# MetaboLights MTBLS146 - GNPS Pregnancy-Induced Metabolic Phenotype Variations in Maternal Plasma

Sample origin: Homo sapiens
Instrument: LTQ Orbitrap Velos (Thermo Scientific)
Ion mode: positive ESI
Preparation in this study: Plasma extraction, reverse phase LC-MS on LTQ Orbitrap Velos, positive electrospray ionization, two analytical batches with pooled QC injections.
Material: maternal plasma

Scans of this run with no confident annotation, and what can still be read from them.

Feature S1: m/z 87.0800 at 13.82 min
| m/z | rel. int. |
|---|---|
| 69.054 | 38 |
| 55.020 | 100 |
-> Tentative composition C5H11O+. A better scan would help confirm this. Much of the strong signal is not assigned to this ion.

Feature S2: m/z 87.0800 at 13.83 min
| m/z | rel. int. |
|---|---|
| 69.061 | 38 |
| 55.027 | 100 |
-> The ion is C5H11O+. A better scan would help confirm this. Much of the strong signal is not assigned to this ion.

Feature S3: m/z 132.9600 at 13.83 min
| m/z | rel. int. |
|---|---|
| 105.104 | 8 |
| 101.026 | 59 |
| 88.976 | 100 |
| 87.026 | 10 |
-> Likely inorganic or metal-containing ion. A better scan would help confirm this.

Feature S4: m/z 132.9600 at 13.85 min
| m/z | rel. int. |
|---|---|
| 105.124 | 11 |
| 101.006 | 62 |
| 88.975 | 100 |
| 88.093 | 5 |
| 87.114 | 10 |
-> Likely inorganic or metal-containing ion. A better scan would help confirm this.

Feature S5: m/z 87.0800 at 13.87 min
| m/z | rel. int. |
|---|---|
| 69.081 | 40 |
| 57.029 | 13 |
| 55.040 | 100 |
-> The ion is C5H11O+. A better scan would help confirm this. Much of the strong signal is not assigned to this ion.

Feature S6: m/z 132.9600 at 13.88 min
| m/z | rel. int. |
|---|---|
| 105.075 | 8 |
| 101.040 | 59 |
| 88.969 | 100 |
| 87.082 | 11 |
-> Likely inorganic or metal-containing ion. A better scan would help confirm this.

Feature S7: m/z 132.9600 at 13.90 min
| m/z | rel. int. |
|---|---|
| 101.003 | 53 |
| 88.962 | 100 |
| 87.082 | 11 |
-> Likely inorganic or metal-containing ion. A better scan would help confirm this.

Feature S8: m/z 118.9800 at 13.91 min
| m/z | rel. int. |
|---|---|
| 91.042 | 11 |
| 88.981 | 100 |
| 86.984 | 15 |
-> Likely inorganic or metal-containing ion.
